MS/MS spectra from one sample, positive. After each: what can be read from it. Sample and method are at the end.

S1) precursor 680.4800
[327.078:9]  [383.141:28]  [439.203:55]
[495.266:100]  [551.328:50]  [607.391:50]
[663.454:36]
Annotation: [M+NH4]+ of C42H63O4P, probably Tris(2,4-di-tert-butylphenyl)phosphate, CC(C)(C)c1ccc(OP(=O)(Oc2ccc(C(C)(C)C)cc2C(C)(C)C)Oc2ccc(C(C)(C)C)cc2C(C)(C)C)c(C(C)(C)C)c1. Estimated probability 0.84. Retention time: 5.9 min.
Peak formulas, by exact mass: 663.454 C42H64O4P+; 607.391 C38H56O4P+; 551.328 C34H48O4P+; 495.266 C30H40O4P+; 439.203 C26H32O4P+; 383.141 C22H24O4P+
Possible structures for C42H63O4P [M+NH4]+ (probability): Tris(2,4-di-tert-butylphenyl)phosphate, CC(C)(C)c1ccc(OP(=O)(Oc2ccc(C(C)(C)C)cc2C(C)(C)C)Oc2ccc(C(C)(C)C)cc2C(C)(C)C)c(C(C)(C)C)c1, p=0.84; something else, p=0.16

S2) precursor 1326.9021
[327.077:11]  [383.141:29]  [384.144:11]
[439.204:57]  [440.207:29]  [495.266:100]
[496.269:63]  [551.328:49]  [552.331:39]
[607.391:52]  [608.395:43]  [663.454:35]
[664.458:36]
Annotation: Ion C72H128NO20+, likely [2M+NH4]+ of C36H62O10; structure open. Another ion of the same compound would help confirm this. Estimated probability 0.78. Retention time: 5.9 min.
Peak formulas, by exact mass: 496.269 C29H38NO6+; 495.266 C37H35O+; 439.204 C33H27O+; 383.141 C29H19O+

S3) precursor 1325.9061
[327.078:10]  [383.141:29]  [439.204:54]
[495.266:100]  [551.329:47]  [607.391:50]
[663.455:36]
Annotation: [2M+H]+ of C42H63O4P, probably Tris(2,4-di-tert-butylphenyl)phosphate, CC(C)(C)c1ccc(OP(=O)(Oc2ccc(C(C)(C)C)cc2C(C)(C)C)Oc2ccc(C(C)(C)C)cc2C(C)(C)C)c(C(C)(C)C)c1. Another ion of the same compound would help confirm this. Estimated probability 0.74. Retention time: 5.9 min.

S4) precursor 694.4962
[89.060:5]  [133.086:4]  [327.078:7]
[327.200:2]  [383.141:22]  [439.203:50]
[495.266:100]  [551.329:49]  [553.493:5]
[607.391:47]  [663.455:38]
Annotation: Ion formula probably C36H73NO9P+. This scan alone may not settle the call. Some main peaks are unassigned, so the spectrum may be mixed. Retention time: 5.9 min.

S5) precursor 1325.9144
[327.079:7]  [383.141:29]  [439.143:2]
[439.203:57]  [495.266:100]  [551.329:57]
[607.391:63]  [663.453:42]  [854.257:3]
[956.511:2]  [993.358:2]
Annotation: Tentatively Tris(2,4-di-tert-butylphenyl)phosphate, CC(C)(C)c1ccc(OP(=O)(Oc2ccc(C(C)(C)C)cc2C(C)(C)C)Oc2ccc(C(C)(C)C)cc2C(C)(C)C)c(C(C)(C)C)c1 (C42H63O4P, [2M+H]+). Another ion of the same compound would help confirm this. Estimated probability 0.66. Retention time: 5.9 min.

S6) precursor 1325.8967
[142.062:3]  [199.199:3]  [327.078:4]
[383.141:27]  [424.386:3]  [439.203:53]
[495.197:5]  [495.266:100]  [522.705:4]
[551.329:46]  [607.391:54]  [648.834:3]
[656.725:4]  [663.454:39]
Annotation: [2M+H]+ of C42H63O4P, probably Tris(2,4-di-tert-butylphenyl)phosphate, CC(C)(C)c1ccc(OP(=O)(Oc2ccc(C(C)(C)C)cc2C(C)(C)C)Oc2ccc(C(C)(C)C)cc2C(C)(C)C)c(C(C)(C)C)c1. Another ion of the same compound would help confirm this. Estimated probability 0.73. Retention time: 5.9 min.

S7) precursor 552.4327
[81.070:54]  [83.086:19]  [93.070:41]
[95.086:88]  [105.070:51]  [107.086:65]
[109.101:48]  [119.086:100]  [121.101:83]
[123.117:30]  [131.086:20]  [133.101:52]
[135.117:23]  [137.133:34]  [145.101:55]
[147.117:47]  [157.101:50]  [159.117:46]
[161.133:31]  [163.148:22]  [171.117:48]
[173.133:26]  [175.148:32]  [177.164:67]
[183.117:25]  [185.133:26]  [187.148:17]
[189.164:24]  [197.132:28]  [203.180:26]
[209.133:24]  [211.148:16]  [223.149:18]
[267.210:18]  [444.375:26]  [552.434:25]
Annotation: Fragments with one fitting formula: 163.148 C12H19+, 159.117 C12H15+, 157.101 C12H13+, 145.101 C11H13+, 137.133 C10H17+, 123.117 C9H15+, 121.101 C9H13+, 119.086 C9H11+, 109.101 C8H13+, 107.086 C8H11+, 105.070 C8H9+, 95.086 C7H11+, 93.070 C7H9+, 83.086 C6H11+, 81.070 C6H9+. Formula: undetermined. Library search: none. Retention time: 6.0 min.

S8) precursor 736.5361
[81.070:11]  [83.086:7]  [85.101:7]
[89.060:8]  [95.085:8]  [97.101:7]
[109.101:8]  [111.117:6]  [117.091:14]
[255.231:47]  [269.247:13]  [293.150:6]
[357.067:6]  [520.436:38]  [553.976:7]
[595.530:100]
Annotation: Fragments with one fitting formula: 111.117 C8H15+, 97.101 C7H13+, 89.060 C4H9O2+, 85.101 C6H13+, 83.086 C6H11+, 81.070 C6H9+. Ranked ion formulas (unconfirmed): C42H74NO9+ 0.23. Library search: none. Retention time: 6.0 min.

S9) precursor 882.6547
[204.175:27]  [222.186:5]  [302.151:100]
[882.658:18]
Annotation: Ion formula probably C44H93NNaO14+. Another ion of the same compound would help confirm this. Estimated probability 0.67. Retention time: 6.0 min.
Peak formulas, by exact mass: 882.658 precursor; 222.186 C14H24NO+; 204.175 C14H22N+

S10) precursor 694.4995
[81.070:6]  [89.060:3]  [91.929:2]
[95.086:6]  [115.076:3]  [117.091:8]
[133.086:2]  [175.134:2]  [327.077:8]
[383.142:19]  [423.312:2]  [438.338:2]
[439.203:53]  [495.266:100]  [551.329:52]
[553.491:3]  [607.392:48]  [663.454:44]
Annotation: Ion formula probably C36H73NO9P+. This scan alone may not settle the call. Some main peaks are unassigned, so the spectrum may be mixed. Retention time: 6.0 min.

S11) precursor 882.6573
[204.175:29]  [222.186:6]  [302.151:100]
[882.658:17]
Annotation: Ion formula probably C44H93NNaO14+. Another ion of the same compound would help confirm this. Estimated probability 0.60. Retention time: 6.0 min.
Peak formulas, by exact mass: 882.658 precursor; 222.186 C14H24NO+; 204.175 C14H22N+

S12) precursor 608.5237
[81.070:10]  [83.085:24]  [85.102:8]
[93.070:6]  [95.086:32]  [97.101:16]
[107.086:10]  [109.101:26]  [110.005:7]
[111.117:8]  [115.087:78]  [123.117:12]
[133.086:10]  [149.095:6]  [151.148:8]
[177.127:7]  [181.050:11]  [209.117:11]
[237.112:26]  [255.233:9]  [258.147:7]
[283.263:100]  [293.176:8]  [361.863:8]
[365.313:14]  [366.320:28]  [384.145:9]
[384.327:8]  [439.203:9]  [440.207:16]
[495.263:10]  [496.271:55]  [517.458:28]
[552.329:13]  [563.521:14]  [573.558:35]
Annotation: Ion formula probably C37H70NO5+. Another ion of the same compound would help confirm this. Estimated probability 0.61. Retention time: 6.0 min.
Peak formulas, by exact mass: 517.458 C34H61O3+; 293.176 C17H25O4+; 283.263 C18H35O2+; 258.147 C16H20NO2+; 255.233 C16H31O2+; 237.112 C13H17O4+; 209.117 C12H17O3+; 181.050 C9H9O4+; 177.127 C12H17O+; 151.148 C11H19+; 149.095 C10H13O+; 123.117 C9H15+; 111.117 C8H15+; 109.101 C8H13+; 107.086 C8H11+; 97.101 C7H13+; 95.086 C7H11+; 93.070 C7H9+; 85.102 C6H13+; 83.085 C6H11+; 81.070 C6H9+

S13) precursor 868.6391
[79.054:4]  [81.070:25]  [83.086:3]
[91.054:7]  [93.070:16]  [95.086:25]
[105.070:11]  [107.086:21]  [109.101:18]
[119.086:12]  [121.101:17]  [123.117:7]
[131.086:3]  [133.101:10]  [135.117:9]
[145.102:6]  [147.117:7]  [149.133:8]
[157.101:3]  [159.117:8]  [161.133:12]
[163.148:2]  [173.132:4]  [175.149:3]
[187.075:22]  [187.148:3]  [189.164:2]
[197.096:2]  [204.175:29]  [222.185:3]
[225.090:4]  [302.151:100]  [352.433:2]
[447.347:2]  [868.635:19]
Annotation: Ion formula probably C43H91NNaO14+. Another ion of the same compound would help confirm this. Estimated probability 0.76. Retention time: 6.0 min.
Peak formulas, by exact mass: 868.635 precursor; 204.175 C14H22N+; 187.075 C12H11O2+; 161.133 C12H17+; 159.117 C12H15+; 149.133 C11H17+; 147.117 C11H15+; 145.102 C11H13+; 135.117 C10H15+; 133.101 C10H13+; 123.117 C9H15+; 121.101 C9H13+; 119.086 C9H11+; 109.101 C8H13+; 107.086 C8H11+; 105.070 C8H9+; 95.086 C7H11+; 93.070 C7H9+; 91.054 C7H7+; 81.070 C6H9+

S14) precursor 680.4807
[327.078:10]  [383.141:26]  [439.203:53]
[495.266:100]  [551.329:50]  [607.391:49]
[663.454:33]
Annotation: [M+NH4]+ of C42H63O4P, probably Tris(2,4-di-tert-butylphenyl)phosphate, CC(C)(C)c1ccc(OP(=O)(Oc2ccc(C(C)(C)C)cc2C(C)(C)C)Oc2ccc(C(C)(C)C)cc2C(C)(C)C)c(C(C)(C)C)c1. Likely class: Organic phosphoric acids and derivatives. Estimated probability 0.84. Retention time: 6.0 min.
Peak formulas, by exact mass: 663.454 C42H64O4P+; 607.391 C38H56O4P+; 551.329 C34H48O4P+; 495.266 C30H40O4P+; 439.203 C26H32O4P+; 383.141 C22H24O4P+
Possible structures for C42H63O4P [M+NH4]+ (probability): Tris(2,4-di-tert-butylphenyl)phosphate, CC(C)(C)c1ccc(OP(=O)(Oc2ccc(C(C)(C)C)cc2C(C)(C)C)Oc2ccc(C(C)(C)C)cc2C(C)(C)C)c(C(C)(C)C)c1, p=0.84; something else, p=0.16

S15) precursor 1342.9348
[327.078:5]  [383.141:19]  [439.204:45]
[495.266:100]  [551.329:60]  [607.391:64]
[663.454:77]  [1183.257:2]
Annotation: Composition C84H130NO8P2+; not identified further. Another ion of the same compound would help confirm this. Some main peaks are unassigned, so the spectrum may be mixed. Retention time: 6.0 min.

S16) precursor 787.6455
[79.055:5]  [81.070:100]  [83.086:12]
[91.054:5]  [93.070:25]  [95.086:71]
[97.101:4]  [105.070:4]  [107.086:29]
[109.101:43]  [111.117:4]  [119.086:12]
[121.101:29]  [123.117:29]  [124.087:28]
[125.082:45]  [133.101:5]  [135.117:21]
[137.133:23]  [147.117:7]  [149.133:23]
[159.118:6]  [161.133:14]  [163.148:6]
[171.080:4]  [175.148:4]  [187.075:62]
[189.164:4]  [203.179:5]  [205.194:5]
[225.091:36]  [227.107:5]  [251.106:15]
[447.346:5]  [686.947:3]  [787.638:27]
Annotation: Ion C56H83O2+, likely [M+H]+ of C56H82O2; structure open. Estimated probability 0.81. Retention time: 6.0 min.
Peak formulas, by exact mass: 787.638 precursor; 251.106 C17H15O2+; 227.107 C15H15O2+; 225.091 C15H13O2+; 205.194 C15H25+; 203.179 C15H23+; 187.075 C12H11O2+; 163.148 C12H19+; 161.133 C12H17+; 159.118 C12H15+; 149.133 C11H17+; 147.117 C11H15+; 137.133 C10H17+; 135.117 C10H15+; 133.101 C10H13+; 123.117 C9H15+; 121.101 C9H13+; 119.086 C9H11+; 109.101 C8H13+; 107.086 C8H11+; 105.070 C8H9+; 95.086 C7H11+; 93.070 C7H9+; 91.054 C7H7+; 83.086 C6H11+; 81.070 C6H9+; 79.055 C6H7+
Possible structures for C56H82O2 [M+H]+ (probability): beta-dihydromenaquinone-9, CC(C)=CCCC(C)=CCCC(C)=CCCC(C)=CCCC(C)=CCCC(C)=CCCC(C)=CCCC(C)CCCC(C)=CCC1=C(C)C(=O)c2ccccc2C1=O, p=0.16; something else, p=0.84

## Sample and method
Instrument: Q-Exactive
Study design: Non-targeted MS/MS profiling of extracts from Amycolatopsis cell cultures, with blank runs included.
Run type: blank
Method: Q-Exactive LC-MS/MS
Title: Amycolatopsis Extracts
Tags: Amycolatopsis, LC-MS/MS, extracts
